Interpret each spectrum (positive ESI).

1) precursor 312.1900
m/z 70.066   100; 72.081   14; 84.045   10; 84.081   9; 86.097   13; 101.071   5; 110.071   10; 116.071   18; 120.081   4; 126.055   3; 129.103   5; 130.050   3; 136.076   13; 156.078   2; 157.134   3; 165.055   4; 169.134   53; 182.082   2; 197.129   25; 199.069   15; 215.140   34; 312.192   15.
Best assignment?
Small ions: 169.134 C9H17N2O+, 116.071 C5H10NO2+, 110.071 C5H8N3+, 86.097 C5H12N+, 84.081 C5H10N+, 84.045 C4H6NO+, 72.081 C4H10N+, 70.066 C4H8N+. Often a marker: 70.066 (proline immonium); isomers are possible. Retention time: 0.7 min.

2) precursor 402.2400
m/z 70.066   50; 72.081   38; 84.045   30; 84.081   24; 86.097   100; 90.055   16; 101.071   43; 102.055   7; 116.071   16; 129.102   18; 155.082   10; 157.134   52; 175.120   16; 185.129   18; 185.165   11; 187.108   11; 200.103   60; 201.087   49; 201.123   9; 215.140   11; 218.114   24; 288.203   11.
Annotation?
Small ions: 157.134 C8H17N2O+, 155.082 C7H11N2O2+, 116.071 C5H10NO2+, 102.055 C4H8NO2+, 101.071 C4H9N2O+, 90.055 C3H8NO2+, 86.097 C5H12N+, 84.081 C5H10N+, 84.045 C4H6NO+, 72.081 C4H10N+, 70.066 C4H8N+. Often a marker: 86.097 (leucine or isoleucine immonium), 84.081 (lysine or pipecolate immonium), 84.045 (glutamate or glutamine fragment); isomers are possible. Candidate ion formulas, none certain: C22H32N3O4+ 0.17. Retention time: 0.6 min.

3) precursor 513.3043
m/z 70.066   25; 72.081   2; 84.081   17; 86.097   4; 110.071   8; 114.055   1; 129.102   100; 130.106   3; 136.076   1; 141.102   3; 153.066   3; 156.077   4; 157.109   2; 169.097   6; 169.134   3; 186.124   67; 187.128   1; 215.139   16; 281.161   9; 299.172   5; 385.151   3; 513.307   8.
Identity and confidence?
Tentative composition C23H41N6O7+. Another ion of the same compound would help confirm this. (p = 0.67). Retention time: 0.6 min.
Peak formulas, by exact mass: 70.066 = C4H8N+; 84.081 = C5H10N+; 86.097 = C5H12N+; 110.071 = C5H8N3+; 156.077 = C6H10N3O2+; 169.097 = C8H13N2O2+; 186.124 = C8H16N3O2+; 215.139 = C10H19N2O3+; 299.172 = C13H23N4O4+; 513.307 = C23H41N6O7+ (precursor)

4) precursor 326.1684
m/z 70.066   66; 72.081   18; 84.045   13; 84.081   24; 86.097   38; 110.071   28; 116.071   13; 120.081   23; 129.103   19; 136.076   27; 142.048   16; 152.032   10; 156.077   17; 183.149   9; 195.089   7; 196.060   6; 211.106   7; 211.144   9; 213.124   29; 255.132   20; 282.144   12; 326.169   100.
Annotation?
Tentative composition C13H25N3NaO5+. (p = 0.80). Retention time: 0.6 min.
Peak formulas, by exact mass: 70.066 = C4H8N+; 72.081 = C4H10N+; 84.045 = C4H6NO+; 84.081 = C5H10N+; 86.097 = C5H12N+; 110.071 = C5H8N3+; 116.071 = C5H10NO2+; 120.081 = C8H10N+; 136.076 = C8H10NO+; 142.048 = C4H9NNaO3+; 152.032 = C5H7NNaO3+; 156.077 = C6H10N3O2+; 183.149 = C10H19N2O+; 211.106 = C8H16N2NaO3+; 211.144 = C11H19N2O2+; 213.124 = C10H17N2O3+; 255.132 = C10H20N2NaO4+; 282.144 = C11H21N3NaO4+; 326.169 = C13H25N3NaO5+ (precursor)

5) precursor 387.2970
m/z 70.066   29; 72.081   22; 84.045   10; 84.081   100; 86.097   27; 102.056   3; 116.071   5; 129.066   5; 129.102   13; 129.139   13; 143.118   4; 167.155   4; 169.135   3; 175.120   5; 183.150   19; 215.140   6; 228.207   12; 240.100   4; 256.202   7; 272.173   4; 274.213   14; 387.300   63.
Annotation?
Candidate ion formulas, none certain: C19H39N4O4+ 0.60. Top candidate: [M+H]+ of C19H38N4O4. Assuming C19H39N4O4+: peaks explained: 274.213 C13H28N3O3+, 256.202 C13H26N3O2+, 228.207 C12H26N3O+, 215.140 C10H19N2O3+, 183.150 C10H19N2O+, 175.120 C6H15N4O2+, 167.155 C10H19N2+, 129.139 C7H17N2+, 129.066 C5H9N2O2+, 116.071 C5H10NO2+, 86.097 C5H12N+, 84.081 C5H10N+, 84.045 C4H6NO+, 72.081 C4H10N+, 70.066 C4H8N+. Retention time: 0.7 min.

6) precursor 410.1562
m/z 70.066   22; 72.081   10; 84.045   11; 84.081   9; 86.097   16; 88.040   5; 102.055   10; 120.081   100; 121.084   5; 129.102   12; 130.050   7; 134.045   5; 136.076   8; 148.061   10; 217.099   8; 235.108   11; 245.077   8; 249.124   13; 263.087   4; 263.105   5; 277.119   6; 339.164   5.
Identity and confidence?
Tentatively Phe-Asp-Glu, NC(Cc1ccccc1)C(=O)NC(CC(=O)O)C(=O)NC(CCC(=O)O)C(=O)O or a related isomer (C18H23N3O8, [M+H]+). Class: Polypeptides. (p = 0.52). Retention time: 0.7 min.
Structure candidates for C18H23N3O8 [M+H]+, most likely first: Phe-Asp-Glu, NC(Cc1ccccc1)C(=O)NC(CC(=O)O)C(=O)NC(CCC(=O)O)C(=O)O 15%; other 85%
Peak formulas, by exact mass: 70.066 = C4H8N+; 72.081 = C4H10N+; 84.045 = C4H6NO+; 84.081 = C5H10N+; 86.097 = C5H12N+; 88.040 = C3H6NO2+; 102.055 = C4H8NO2+; 120.081 = C8H10N+; 130.050 = C5H8NO3+; 134.045 = C4H8NO4+; 136.076 = C8H10NO+; 148.061 = C5H10NO4+; 235.108 = C12H15N2O3+; 245.077 = C9H13N2O6+; 249.124 = C13H17N2O3+; 263.087 = C9H15N2O7+; 277.119 = C14H17N2O4+

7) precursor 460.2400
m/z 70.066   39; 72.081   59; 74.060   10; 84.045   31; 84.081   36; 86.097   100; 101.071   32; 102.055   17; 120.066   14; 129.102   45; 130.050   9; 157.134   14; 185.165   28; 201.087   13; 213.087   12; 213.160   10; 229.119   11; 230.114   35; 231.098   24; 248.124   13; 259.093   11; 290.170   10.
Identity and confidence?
Ion C19H34N5O8+, likely [M+H]+ of C19H33N5O8; structure open. This scan alone may not settle the call. (p = 0.80). Retention time: 0.6 min.
Peak formulas, by exact mass: 70.066 = C4H8N+; 72.081 = C4H10N+; 74.060 = C3H8NO+; 84.045 = C4H6NO+; 84.081 = C5H10N+; 86.097 = C5H12N+; 101.071 = C4H9N2O+; 102.055 = C4H8NO2+; 120.066 = C4H10NO3+; 130.050 = C5H8NO3+; 157.134 = C8H17N2O+; 185.165 = C10H21N2O+; 201.087 = C8H13N2O4+; 213.087 = C9H13N2O4+; 213.160 = C11H21N2O2+; 229.119 = C10H17N2O4+; 230.114 = C9H16N3O4+; 231.098 = C9H15N2O5+; 248.124 = C9H18N3O5+; 259.093 = C10H15N2O6+

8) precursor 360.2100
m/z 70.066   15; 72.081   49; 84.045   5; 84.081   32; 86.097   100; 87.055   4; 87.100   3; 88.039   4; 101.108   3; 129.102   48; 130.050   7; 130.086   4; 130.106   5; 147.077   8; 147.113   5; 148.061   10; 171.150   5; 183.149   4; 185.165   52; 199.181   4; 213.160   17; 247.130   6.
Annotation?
Small ions: 147.077 C5H11N2O3+, 130.050 C5H8NO3+, 86.097 C5H12N+, 84.081 C5H10N+, 72.081 C4H10N+, 70.066 C4H8N+. Often a marker: 84.081 (lysine or pipecolate immonium), 70.066 (proline immonium); isomers are possible. Retention time: 0.6 min.

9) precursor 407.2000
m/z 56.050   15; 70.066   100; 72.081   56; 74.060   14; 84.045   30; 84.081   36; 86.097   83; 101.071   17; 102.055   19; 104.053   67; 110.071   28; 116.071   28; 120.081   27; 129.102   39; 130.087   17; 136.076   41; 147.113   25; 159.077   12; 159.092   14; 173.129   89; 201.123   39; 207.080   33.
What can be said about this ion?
Candidate ion formulas, none certain: C21H31N2O4S+ 0.70. Top candidate: [M+H]+ of C21H30N2O4S. Assuming C21H31N2O4S+: main product ions: 201.123 C9H17N2O3+, 173.129 C8H17N2O2+, 159.092 C10H11N2+, 159.077 C6H11N2O3+, 147.113 C6H15N2O2+, 136.076 C8H10NO+, 130.087 C6H12NO2+, 120.081 C8H10N+, 116.071 C5H10NO2+, 104.053 C4H10NS+, 102.055 C4H8NO2+, 101.071 C4H9N2O+, 86.097 C5H12N+, 84.081 C5H10N+, 84.045 C4H6NO+, 74.060 C3H8NO+, 72.081 C4H10N+, 70.066 C4H8N+, 56.050 C3H6N+. Retention time: 0.7 min.

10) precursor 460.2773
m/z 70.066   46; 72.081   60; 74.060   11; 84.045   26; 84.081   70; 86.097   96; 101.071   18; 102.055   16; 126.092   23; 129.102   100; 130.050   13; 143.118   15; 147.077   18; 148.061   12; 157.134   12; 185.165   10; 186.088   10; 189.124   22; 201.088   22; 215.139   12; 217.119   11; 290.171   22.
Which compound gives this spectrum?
Tentative composition C20H38N5O7+. Another ion of the same compound would help confirm this. (p = 0.76). Retention time: 0.6 min.
Peak formulas, by exact mass: 70.066 = C4H8N+; 72.081 = C4H10N+; 74.060 = C3H8NO+; 84.045 = C4H6NO+; 84.081 = C5H10N+; 86.097 = C5H12N+; 101.071 = C4H9N2O+; 102.055 = C4H8NO2+; 126.092 = C7H12NO+; 130.050 = C5H8NO3+; 143.118 = C7H15N2O+; 147.077 = C5H11N2O3+; 148.061 = C5H10NO4+; 157.134 = C8H17N2O+; 185.165 = C10H21N2O+; 186.088 = C7H12N3O3+; 189.124 = C8H17N2O3+; 201.088 = C8H13N2O4+; 215.139 = C10H19N2O3+; 217.119 = C9H17N2O4+; 290.171 = C12H24N3O5+

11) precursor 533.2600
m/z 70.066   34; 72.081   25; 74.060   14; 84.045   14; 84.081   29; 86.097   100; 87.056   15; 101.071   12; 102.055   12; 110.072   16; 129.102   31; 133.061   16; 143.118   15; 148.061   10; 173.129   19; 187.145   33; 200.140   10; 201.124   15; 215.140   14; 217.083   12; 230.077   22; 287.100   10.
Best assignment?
Small ions: 173.129 C8H17N2O2+, 148.061 C5H10NO4+, 143.118 C7H15N2O+, 110.072 C5H8N3+, 102.055 C4H8NO2+, 101.071 C4H9N2O+, 87.056 C3H7N2O+, 86.097 C5H12N+, 84.081 C5H10N+, 84.045 C4H6NO+, 74.060 C3H8NO+, 72.081 C4H10N+, 70.066 C4H8N+. Often a marker: 110.072 (histidine immonium), 86.097 (leucine or isoleucine immonium), 84.081 (lysine or pipecolate immonium); isomers are possible. Retention time: 0.6 min.

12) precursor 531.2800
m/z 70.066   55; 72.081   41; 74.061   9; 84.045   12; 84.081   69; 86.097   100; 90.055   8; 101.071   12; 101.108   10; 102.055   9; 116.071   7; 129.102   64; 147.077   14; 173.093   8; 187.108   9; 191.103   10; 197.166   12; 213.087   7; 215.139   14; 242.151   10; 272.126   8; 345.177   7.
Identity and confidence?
Small ions: 173.093 C7H13N2O3+, 147.077 C5H11N2O3+, 116.071 C5H10NO2+, 102.055 C4H8NO2+, 101.108 C5H13N2+, 101.071 C4H9N2O+, 90.055 C3H8NO2+, 86.097 C5H12N+, 84.081 C5H10N+, 84.045 C4H6NO+, 74.061 C3H8NO+, 72.081 C4H10N+, 70.066 C4H8N+. Often a marker: 86.097 (leucine or isoleucine immonium), 84.081 (lysine or pipecolate immonium), 70.066 (proline immonium); isomers are possible. Retention time: 0.6 min.

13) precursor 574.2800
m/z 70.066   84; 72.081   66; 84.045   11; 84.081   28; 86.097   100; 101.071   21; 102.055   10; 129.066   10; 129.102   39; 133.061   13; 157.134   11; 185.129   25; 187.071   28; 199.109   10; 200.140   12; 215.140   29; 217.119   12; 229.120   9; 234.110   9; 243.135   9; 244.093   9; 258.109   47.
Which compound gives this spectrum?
Small ions: 157.134 C8H17N2O+, 129.066 C5H9N2O2+, 102.055 C4H8NO2+, 101.071 C4H9N2O+, 86.097 C5H12N+, 84.081 C5H10N+, 84.045 C4H6NO+, 72.081 C4H10N+, 70.066 C4H8N+. Often a marker: 86.097 (leucine or isoleucine immonium), 84.081 (lysine or pipecolate immonium), 70.066 (proline immonium); isomers are possible. Retention time: 0.7 min.

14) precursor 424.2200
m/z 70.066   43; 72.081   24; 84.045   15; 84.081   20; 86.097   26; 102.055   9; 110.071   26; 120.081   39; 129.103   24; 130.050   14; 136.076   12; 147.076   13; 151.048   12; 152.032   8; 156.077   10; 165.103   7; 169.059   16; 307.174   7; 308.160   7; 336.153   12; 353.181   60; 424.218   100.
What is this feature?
Small ions: 165.103 C9H13N2O+, 156.077 C6H10N3O2+, 147.076 C5H11N2O3+, 136.076 C8H10NO+, 130.050 C5H8NO3+, 120.081 C8H10N+, 110.071 C5H8N3+, 102.055 C4H8NO2+, 86.097 C5H12N+, 84.081 C5H10N+, 84.045 C4H6NO+, 72.081 C4H10N+, 70.066 C4H8N+. Often a marker: 136.076 (tyrosine immonium), 120.081 (phenylalanine immonium), 110.071 (histidine immonium); isomers are possible. Retention time: 0.6 min.

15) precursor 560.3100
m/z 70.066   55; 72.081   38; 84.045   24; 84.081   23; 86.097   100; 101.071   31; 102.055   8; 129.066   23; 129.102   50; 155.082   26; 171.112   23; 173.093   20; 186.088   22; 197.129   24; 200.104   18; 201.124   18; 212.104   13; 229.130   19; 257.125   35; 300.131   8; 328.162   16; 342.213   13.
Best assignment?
Tentative composition C25H46N5O7S+. The call may need more than this one scan. (p = 0.53). Retention time: 0.6 min.
Peak formulas, by exact mass: 70.066 = C4H8N+; 72.081 = C4H10N+; 84.045 = C4H6NO+; 84.081 = C5H10N+; 86.097 = C5H12N+; 101.071 = C4H9N2O+; 102.055 = C4H8NO2+; 129.066 = C5H9N2O2+; 155.082 = C7H11N2O2+; 171.112 = C8H15N2O2+; 173.093 = C7H13N2O3+; 186.088 = C7H12N3O3+; 197.129 = C10H17N2O2+; 200.104 = C8H14N3O3+; 201.124 = C9H17N2O3+; 212.104 = C9H14N3O3+; 229.130 = C9H17N4O3+; 257.125 = C10H17N4O4+; 300.131 = C11H18N5O5+; 328.162 = C13H22N5O5+

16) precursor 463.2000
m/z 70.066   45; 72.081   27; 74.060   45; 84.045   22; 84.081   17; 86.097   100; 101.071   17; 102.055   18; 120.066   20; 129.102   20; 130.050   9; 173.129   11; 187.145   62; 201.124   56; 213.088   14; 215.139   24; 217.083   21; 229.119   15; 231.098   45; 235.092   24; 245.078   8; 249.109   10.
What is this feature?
Small ions: 130.050 C5H8NO3+, 120.066 C4H10NO3+, 102.055 C4H8NO2+, 101.071 C4H9N2O+, 86.097 C5H12N+, 84.081 C5H10N+, 84.045 C4H6NO+, 74.060 C3H8NO+, 72.081 C4H10N+, 70.066 C4H8N+. Often a marker: 86.097 (leucine or isoleucine immonium), 84.081 (lysine or pipecolate immonium), 84.045 (glutamate or glutamine fragment); isomers are possible. Retention time: 0.6 min.

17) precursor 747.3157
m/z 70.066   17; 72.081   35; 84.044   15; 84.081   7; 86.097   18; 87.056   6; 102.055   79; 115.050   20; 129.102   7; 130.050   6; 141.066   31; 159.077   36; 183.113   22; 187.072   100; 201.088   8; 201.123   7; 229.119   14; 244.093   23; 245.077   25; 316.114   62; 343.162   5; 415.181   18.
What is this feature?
Ion C28H52N8NaO10S2+, likely [2M+Na]+ of C14H26N4O5S; structure open. Another ion of the same compound would help confirm this. (p = 0.71). Retention time: 0.6 min.
Peak formulas, by exact mass: 70.066 = C4H8N+; 72.081 = C4H10N+; 84.044 = C4H6NO+; 84.081 = C5H10N+; 86.097 = C5H12N+; 87.056 = C3H7N2O+; 102.055 = C4H8NO2+; 115.050 = C4H7N2O2+; 130.050 = C5H8NO3+; 141.066 = C6H9N2O2+; 159.077 = C6H11N2O3+; 187.072 = C7H11N2O4+; 201.123 = C9H17N2O3+

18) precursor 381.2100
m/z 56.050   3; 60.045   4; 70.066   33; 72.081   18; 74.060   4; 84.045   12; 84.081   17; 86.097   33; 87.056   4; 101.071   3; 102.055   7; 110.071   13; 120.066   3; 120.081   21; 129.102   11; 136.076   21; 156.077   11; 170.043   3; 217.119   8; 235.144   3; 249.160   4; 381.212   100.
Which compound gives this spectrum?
Small ions: 156.077 C6H10N3O2+, 136.076 C8H10NO+, 120.081 C8H10N+, 120.066 C4H10NO3+, 110.071 C5H8N3+, 102.055 C4H8NO2+, 101.071 C4H9N2O+, 87.056 C3H7N2O+, 86.097 C5H12N+, 84.081 C5H10N+, 84.045 C4H6NO+, 74.060 C3H8NO+, 72.081 C4H10N+, 70.066 C4H8N+, 60.045 C2H6NO+, 56.050 C3H6N+. Often a marker: 136.076 (tyrosine immonium), 120.081 (phenylalanine immonium), 110.071 (histidine immonium); isomers are possible. Retention time: 0.6 min.

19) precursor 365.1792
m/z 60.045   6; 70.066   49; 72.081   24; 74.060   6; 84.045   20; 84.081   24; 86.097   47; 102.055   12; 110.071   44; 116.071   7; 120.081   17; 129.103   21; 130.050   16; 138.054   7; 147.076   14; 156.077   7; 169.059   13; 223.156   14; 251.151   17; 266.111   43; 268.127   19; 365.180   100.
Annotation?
Tentative composition C15H26N4NaO5+. Another ion of the same compound would help confirm this. (p = 0.65). Retention time: 0.6 min.
Peak formulas, by exact mass: 60.045 = C2H6NO+; 70.066 = C4H8N+; 72.081 = C4H10N+; 74.060 = C3H8NO+; 84.045 = C4H6NO+; 84.081 = C5H10N+; 86.097 = C5H12N+; 102.055 = C4H8NO2+; 110.071 = C5H8N3+; 116.071 = C5H10NO2+; 120.081 = C8H10N+; 130.050 = C5H8NO3+; 138.054 = C5H9NNaO2+; 147.076 = C5H11N2O3+; 156.077 = C6H10N3O2+; 169.059 = C5H10N2NaO3+; 223.156 = C11H19N4O+; 251.151 = C12H19N4O2+; 266.111 = C10H17N3NaO4+; 268.127 = C10H19N3NaO4+; 365.180 = C15H26N4NaO5+ (precursor)

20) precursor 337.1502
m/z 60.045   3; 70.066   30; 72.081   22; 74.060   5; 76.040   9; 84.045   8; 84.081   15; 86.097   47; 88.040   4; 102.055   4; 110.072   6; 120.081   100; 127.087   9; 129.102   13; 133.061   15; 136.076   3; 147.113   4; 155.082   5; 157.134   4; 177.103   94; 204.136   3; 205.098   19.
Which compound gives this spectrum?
Tentatively NCC(=O)NC(Cc1ccccc1)C(=O)NCC(=O)NCC(=O)O or a related isomer (C15H20N4O5, [M+H]+). Class: Polypeptides. (p = 0.52). Retention time: 0.7 min.
Structure candidates for C15H20N4O5 [M+H]+, most likely first: NCC(=O)NC(Cc1ccccc1)C(=O)NCC(=O)NCC(=O)O 52%; other 48%
Peak formulas, by exact mass: 70.066 = C4H8N+; 72.081 = C4H10N+; 74.060 = C3H8NO+; 76.040 = C2H6NO2+; 84.045 = C4H6NO+; 84.081 = C5H10N+; 86.097 = C5H12N+; 110.072 = C5H8N3+; 120.081 = C8H10N+; 127.087 = C6H11N2O+; 133.061 = C4H9N2O3+; 155.082 = C7H11N2O2+; 157.134 = C8H17N2O+; 177.103 = C10H13N2O+; 205.098 = C11H13N2O2+

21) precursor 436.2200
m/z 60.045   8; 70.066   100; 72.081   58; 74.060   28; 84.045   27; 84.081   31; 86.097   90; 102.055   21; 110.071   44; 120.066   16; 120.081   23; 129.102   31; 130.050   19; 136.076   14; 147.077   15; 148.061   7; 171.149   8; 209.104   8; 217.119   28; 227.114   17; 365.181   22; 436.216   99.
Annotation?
Small ions: 148.061 C5H10NO4+, 147.077 C5H11N2O3+, 136.076 C8H10NO+, 130.050 C5H8NO3+, 120.081 C8H10N+, 120.066 C4H10NO3+, 110.071 C5H8N3+, 102.055 C4H8NO2+, 86.097 C5H12N+, 84.081 C5H10N+, 84.045 C4H6NO+, 74.060 C3H8NO+, 72.081 C4H10N+, 70.066 C4H8N+, 60.045 C2H6NO+. Often a marker: 120.081 (phenylalanine immonium), 110.071 (histidine immonium), 86.097 (leucine or isoleucine immonium); isomers are possible. Candidate ion formulas, none certain: C20H30N5O6+ 0.20. Retention time: 0.7 min.

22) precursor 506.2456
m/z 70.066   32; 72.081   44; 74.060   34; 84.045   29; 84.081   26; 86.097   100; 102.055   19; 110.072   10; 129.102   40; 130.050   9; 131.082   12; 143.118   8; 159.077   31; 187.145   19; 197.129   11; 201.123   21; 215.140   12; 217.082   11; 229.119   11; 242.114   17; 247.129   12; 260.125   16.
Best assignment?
Tentative composition C20H36N5O10+. (p = 0.65). Retention time: 0.6 min.
Peak formulas, by exact mass: 70.066 = C4H8N+; 72.081 = C4H10N+; 74.060 = C3H8NO+; 84.045 = C4H6NO+; 84.081 = C5H10N+; 86.097 = C5H12N+; 102.055 = C4H8NO2+; 110.072 = C5H8N3+; 130.050 = C5H8NO3+; 131.082 = C5H11N2O2+; 143.118 = C7H15N2O+; 159.077 = C6H11N2O3+; 187.145 = C9H19N2O2+; 197.129 = C10H17N2O2+; 201.123 = C9H17N2O3+; 215.140 = C10H19N2O3+; 217.082 = C8H13N2O5+; 229.119 = C10H17N2O4+; 242.114 = C10H16N3O4+; 247.129 = C10H19N2O5+; 260.125 = C10H18N3O5+

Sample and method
Source: Mus musculus
Mass spectrometer: Q Exactive
Material: ileum
Extract: methanol-water (1:1)
Method: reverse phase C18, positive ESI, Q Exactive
Project: ABX 3D Mouse Plates 1-16
Tags: 3DMouse
Accession: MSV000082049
